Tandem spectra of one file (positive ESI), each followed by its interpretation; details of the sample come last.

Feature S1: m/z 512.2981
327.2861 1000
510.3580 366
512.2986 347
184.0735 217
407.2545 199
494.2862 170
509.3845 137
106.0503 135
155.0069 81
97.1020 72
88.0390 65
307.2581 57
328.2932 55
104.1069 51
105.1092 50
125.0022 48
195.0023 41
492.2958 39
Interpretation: Tentatively the lipid LPS 17:0 (C23H46NO9P, [M+H]+). (p = 0.63). Elutes at 8.1 min.
Fragment ions: 88.0390: C3H6NO2+; 97.1020: C7H13+; 104.1069: C5H14NO+; 106.0503: C3H8NO3+; 327.2861: C20H39O3+; 407.2545: C20H40O6P+; 494.2862: C23H45NO8P+ loss of H2O; 512.2986: C23H47NO9P+ (precursor)

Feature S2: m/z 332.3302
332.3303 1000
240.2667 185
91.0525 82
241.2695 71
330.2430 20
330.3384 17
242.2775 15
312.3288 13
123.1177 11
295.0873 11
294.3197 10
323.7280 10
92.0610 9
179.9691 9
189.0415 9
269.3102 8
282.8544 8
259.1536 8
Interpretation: [M]+ of C23H42N; a weak lead is dodecyl-[(4-ethylphenyl)methyl]-dimethylazanium, CCCCCCCCCCCC[N+](C)(C)Cc1ccc(CC)cc1 or something close to it. This scan alone may not settle the call. (p = 0.54). Elutes at 8.1 min.
Possible structures for C23H42N [M]+ (probability): dodecyl-[(4-ethylphenyl)methyl]-dimethylazanium, CCCCCCCCCCCC[N+](C)(C)Cc1ccc(CC)cc1, p=0.54; other, p=0.46
Fragment ions: 91.0525: C7H7+; 123.1177: C9H15+; 240.2667: C16H34N+ loss of C7H8; 332.3303: C23H42N+ (precursor)

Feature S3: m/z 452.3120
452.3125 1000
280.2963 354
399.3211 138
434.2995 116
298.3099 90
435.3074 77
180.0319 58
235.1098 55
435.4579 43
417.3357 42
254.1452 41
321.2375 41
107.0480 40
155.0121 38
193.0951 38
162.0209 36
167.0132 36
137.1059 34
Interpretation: Tentatively the lipid LPE O-17:1 (C22H46NO6P, [M+H]+). This scan alone may not settle the call. (p = 0.54). Elutes at 8.1 min.
Fragment ions: 107.0480: C7H7O+; 280.2963: C19H38N+; 298.3099: C19H40NO+; 434.2995: C22H45NO5P+ loss of H2O; 452.3125: C22H47NO6P+ (precursor)

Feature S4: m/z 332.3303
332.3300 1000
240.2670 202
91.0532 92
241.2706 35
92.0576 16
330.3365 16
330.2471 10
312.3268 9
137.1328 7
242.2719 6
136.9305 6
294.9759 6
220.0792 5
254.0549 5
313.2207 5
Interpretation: [M]+ of C23H42N; a weak lead is dodecyl-[(4-ethylphenyl)methyl]-dimethylazanium, CCCCCCCCCCCC[N+](C)(C)Cc1ccc(CC)cc1 or something close to it. This scan alone may not settle the call. (p = 0.54). Elutes at 8.1 min.
Possible structures for C23H42N [M]+ (probability): dodecyl-[(4-ethylphenyl)methyl]-dimethylazanium, CCCCCCCCCCCC[N+](C)(C)Cc1ccc(CC)cc1, p=0.54; other, p=0.46
Fragment ions: 91.0532: C7H7+; 240.2670: C16H34N+ loss of C7H8; 332.3300: C23H42N+ (precursor)

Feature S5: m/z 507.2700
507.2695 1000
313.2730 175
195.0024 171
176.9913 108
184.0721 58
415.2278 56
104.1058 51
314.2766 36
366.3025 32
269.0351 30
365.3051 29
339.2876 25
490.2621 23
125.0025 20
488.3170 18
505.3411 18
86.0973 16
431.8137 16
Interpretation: Fragments with one fitting formula: 104.1058 C5H14NO+, 86.0973 C5H12N+. Possible markers: 104.1058 (choline). Elutes at 8.1 min.

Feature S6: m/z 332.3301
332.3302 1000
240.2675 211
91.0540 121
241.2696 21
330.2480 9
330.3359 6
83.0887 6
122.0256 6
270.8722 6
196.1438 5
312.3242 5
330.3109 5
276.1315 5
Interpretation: Ion C23H42N+, likely [M]+ of C23H42N; structure open. This scan alone may not settle the call. (p = 0.77). Elutes at 8.1 min.
Possible structures for C23H42N [M]+ (probability): dodecyl-[(4-ethylphenyl)methyl]-dimethylazanium, CCCCCCCCCCCC[N+](C)(C)Cc1ccc(CC)cc1, p=0.47; other, p=0.53
Fragment ions: 91.0540: C7H7+; 240.2675: C16H34N+ loss of C7H8; 332.3302: C23H42N+ (precursor)

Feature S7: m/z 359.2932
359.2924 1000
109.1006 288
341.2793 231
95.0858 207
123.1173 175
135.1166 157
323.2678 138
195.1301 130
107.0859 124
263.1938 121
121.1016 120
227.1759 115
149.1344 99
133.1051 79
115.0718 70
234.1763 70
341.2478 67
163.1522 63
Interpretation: The ion is C24H39O2+. Elutes at 8.1 min.

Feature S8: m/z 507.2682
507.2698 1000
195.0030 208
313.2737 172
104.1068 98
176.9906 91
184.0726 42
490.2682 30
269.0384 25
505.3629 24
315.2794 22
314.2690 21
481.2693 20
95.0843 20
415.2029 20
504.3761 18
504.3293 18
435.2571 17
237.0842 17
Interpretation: Tentatively the lipid LPG 16:0 (C22H45O9P, [M+Na]+). (p = 0.58). Elutes at 8.1 min.
Fragment ions: 176.9906: C3H7NaO5P+; 237.0842: C7H19NaO5P+; 313.2737: C19H37O3+; 507.2698: C22H45NaO9P+ (precursor)

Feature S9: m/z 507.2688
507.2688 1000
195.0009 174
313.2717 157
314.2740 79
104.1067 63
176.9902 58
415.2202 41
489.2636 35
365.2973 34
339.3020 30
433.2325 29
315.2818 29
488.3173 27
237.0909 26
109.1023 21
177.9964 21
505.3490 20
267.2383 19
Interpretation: Tentatively the lipid LPG 16:0 (C22H45O9P, [M+Na]+). (p = 0.60). Elutes at 8.1 min.
Fragment ions: 109.1023: C8H13+; 176.9902: C3H7NaO5P+; 195.0009: C3H9NaO6P+; 313.2717: C19H37O3+; 507.2688: C22H45NaO9P+ (precursor)

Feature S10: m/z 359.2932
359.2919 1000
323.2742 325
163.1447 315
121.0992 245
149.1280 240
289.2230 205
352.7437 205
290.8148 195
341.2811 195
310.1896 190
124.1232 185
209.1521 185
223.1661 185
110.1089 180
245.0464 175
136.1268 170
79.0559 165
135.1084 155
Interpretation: Ion formula probably C24H39O2+. Elutes at 8.1 min.

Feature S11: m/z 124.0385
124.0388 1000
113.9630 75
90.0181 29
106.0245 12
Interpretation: Ion formula probably C6H6NO2+. Elutes at 8.2 min.

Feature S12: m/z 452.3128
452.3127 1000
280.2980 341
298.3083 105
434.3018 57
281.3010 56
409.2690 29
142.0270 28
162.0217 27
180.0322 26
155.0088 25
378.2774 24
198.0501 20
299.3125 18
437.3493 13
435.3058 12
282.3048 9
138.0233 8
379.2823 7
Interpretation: Tentatively the lipid LPE O-17:1 (C22H46NO6P, [M+H]+). (p = 0.61). Elutes at 8.2 min.
Fragment ions: 155.0088: C3H8O5P+; 198.0501: C5H13NO5P+; 280.2980: C19H38N+; 298.3083: C19H40NO+; 378.2774: C19H41NO4P+ loss of C3H6O2; 409.2690: C20H42O6P+ loss of C2H5N; 434.3018: C22H45NO5P+ loss of H2O; 452.3127: C22H47NO6P+ (precursor)

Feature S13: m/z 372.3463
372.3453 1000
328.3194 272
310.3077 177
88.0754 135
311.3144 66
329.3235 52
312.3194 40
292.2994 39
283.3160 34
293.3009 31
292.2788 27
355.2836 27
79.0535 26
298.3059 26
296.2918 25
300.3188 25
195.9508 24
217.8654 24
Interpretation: Ion formula probably C22H46NO3+. (p = 0.83). Elutes at 8.2 min.
Fragment ions: 79.0535: C6H7+; 88.0754: C4H10NO+; 292.2994: C20H38N+ loss of C2H8O3; 296.2918: C19H38NO+ loss of C3H8O2; 310.3077: C20H40NO+ loss of C2H6O2; 328.3194: C20H42NO2+ loss of C2H4O; 372.3453: C22H46NO3+ (precursor)

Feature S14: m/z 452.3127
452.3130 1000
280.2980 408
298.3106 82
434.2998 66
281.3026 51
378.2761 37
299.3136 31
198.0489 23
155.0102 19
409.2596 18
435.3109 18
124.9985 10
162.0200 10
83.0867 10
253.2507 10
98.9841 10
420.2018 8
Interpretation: Tentatively the lipid LPE O-17:1 (C22H46NO6P, [M+H]+). (p = 0.61). Elutes at 8.2 min.
Fragment ions: 155.0102: C3H8O5P+; 280.2980: C19H38N+; 298.3106: C19H40NO+; 378.2761: C19H41NO4P+ loss of C3H6O2; 434.2998: C22H45NO5P+ loss of H2O; 452.3130: C22H47NO6P+ (precursor)

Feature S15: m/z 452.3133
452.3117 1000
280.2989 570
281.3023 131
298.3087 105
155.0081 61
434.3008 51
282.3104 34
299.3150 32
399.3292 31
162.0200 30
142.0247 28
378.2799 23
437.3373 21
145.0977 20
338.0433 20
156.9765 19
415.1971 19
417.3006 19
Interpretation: Tentatively the lipid LPE O-17:1 (C22H46NO6P, [M+H]+). This scan alone may not settle the call. (p = 0.69). Elutes at 8.2 min.
Fragment ions: 142.0247: C2H9NO4P+; 280.2989: C19H38N+; 298.3087: C19H40NO+; 434.3008: C22H45NO5P+ loss of H2O; 452.3117: C22H47NO6P+ (precursor)

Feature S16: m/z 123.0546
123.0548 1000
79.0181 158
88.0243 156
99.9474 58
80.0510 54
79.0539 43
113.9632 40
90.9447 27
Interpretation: Ion C6H7N2O+, likely [M+H]+ of C6H6N2O; structure open. Elutes at 8.2 min.

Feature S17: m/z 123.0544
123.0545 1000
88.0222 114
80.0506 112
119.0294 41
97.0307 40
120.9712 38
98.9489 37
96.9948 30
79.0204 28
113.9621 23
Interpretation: Ion formula probably C6H7N2O+. This scan alone may not settle the call. Elutes at 8.2 min.

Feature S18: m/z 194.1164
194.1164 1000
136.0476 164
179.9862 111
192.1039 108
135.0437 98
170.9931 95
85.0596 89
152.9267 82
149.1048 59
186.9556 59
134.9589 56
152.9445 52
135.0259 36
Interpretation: Ion formula probably C11H16NO2+. This scan alone may not settle the call. Elutes at 8.2 min.

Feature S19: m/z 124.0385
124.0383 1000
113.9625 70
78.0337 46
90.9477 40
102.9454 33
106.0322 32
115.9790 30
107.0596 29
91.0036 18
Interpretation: The ion is C6H6NO2+. Elutes at 8.2 min.

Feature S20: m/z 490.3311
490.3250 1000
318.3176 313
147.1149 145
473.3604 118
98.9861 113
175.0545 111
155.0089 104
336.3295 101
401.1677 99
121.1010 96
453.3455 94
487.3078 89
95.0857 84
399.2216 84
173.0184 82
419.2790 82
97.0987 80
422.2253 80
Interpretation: Ion formula probably C25H49NO6P+. This scan alone may not settle the call. Elutes at 8.3 min.

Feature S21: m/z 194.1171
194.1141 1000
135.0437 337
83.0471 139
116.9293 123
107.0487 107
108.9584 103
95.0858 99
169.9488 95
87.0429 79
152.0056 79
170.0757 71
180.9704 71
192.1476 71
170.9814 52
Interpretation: Losses from the precursor: C3H9N to 135.0437. Fragments with one fitting formula: 95.0858 C7H11+, 87.0429 C4H7O2+. Elutes at 8.3 min.

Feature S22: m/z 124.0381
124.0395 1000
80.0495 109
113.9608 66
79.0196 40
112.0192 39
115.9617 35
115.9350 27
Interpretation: The ion is C6H6NO2+. This scan alone may not settle the call. Elutes at 8.3 min.

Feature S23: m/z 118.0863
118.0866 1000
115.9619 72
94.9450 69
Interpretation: The ion is C5H12NO2+. Elutes at 8.3 min.

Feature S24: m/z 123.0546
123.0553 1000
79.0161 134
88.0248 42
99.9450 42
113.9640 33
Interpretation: Ion C6H7N2O+, likely [M+H]+ of C6H6N2O; structure open. (p = 0.80). Elutes at 8.3 min.
Possible structures for C6H6N2O [M+H]+ (probability): Nicotinamide, NC(=O)c1cccnc1, p=0.12; Picolinamide, NC(=O)c1ccccn1, p=0.04; other, p=0.84
Fragment ions: 79.0161: C5H3O+ loss of CH4N2; 123.0553: C6H7N2O+ (precursor)

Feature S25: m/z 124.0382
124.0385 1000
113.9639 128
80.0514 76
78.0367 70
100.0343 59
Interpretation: Ion formula probably C6H6NO2+. This scan alone may not settle the call. Elutes at 8.3 min.

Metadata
Organism: Mus musculus
Acquired on: maXis
Treatment: high-fat diet
Antibiotics: none
Material: feces
Genotype: wild type
Time: 6 months
Method: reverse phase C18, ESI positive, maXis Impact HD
Health: NASH, obesity
Extract: ethanol-water (9:1)
Strain: C57Bl/6
Project: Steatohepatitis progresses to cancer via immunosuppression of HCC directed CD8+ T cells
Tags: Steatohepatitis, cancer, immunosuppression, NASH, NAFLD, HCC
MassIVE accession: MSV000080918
